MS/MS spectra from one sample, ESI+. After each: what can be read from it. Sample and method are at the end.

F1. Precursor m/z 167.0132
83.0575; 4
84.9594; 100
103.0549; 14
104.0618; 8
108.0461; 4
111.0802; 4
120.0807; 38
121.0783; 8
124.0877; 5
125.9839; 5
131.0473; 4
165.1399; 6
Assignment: Reads as inorganic or metal-containing ion. A better scan would help confirm this. Confidence 0.76. Eluted at 324 s.

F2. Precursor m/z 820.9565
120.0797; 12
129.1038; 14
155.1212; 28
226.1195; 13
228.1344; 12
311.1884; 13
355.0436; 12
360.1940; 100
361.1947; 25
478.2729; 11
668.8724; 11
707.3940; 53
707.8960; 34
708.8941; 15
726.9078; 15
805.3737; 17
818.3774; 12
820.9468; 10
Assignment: No formula scored well. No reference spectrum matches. Eluted at 206 s.

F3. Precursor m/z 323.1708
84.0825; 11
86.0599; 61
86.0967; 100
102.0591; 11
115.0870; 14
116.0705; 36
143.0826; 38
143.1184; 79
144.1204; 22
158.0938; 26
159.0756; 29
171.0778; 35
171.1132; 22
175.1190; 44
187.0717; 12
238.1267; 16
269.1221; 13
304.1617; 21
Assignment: Fragments with one fitting formula: 159.0756 C6H11N2O3+, 143.1184 C7H15N2O+, 116.0705 C5H10NO2+, 115.0870 C5H11N2O+, 86.0967 C5H12N+, 86.0599 C4H8NO+. No formula scored well. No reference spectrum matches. Eluted at 95 s.

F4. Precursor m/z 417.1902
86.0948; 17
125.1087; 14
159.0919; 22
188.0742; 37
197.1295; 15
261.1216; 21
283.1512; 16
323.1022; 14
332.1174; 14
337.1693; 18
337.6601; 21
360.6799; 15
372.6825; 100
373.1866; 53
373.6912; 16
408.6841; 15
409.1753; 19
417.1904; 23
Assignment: Fragments with one fitting formula: 159.0919 C10H11N2+. No formula scored well. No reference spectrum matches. Eluted at 176 s.

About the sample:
Species: Prevotella sp. oral taxon 472
Acquired on: maXis
Study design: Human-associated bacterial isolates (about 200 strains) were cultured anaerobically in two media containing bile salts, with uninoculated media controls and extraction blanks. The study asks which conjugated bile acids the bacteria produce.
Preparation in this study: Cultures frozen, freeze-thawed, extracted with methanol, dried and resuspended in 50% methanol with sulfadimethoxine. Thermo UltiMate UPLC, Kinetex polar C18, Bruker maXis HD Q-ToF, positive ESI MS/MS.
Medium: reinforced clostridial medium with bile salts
Material: bacterial culture
Extract: methanol
Time: 72 h anaerobic incubation
Strain: Prevotella sp. F0295
Method: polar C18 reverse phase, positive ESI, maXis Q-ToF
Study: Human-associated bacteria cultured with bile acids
